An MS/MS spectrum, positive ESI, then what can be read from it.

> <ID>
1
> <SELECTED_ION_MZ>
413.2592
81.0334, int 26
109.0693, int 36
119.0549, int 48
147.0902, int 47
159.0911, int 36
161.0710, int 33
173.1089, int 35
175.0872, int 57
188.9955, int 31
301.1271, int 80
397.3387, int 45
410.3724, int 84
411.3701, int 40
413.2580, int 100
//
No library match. Formula: undetermined. Low-mass fragments fit 81.0334 C5H5O+. Observed at 6.8 min.

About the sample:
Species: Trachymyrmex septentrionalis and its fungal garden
Mass spectrometer: impact HD
This injection: material: fungus garden; extract: dichloromethane:methanol 2:1; latitude and longitude as deposited: 39.87 N, 74.53 W
Project: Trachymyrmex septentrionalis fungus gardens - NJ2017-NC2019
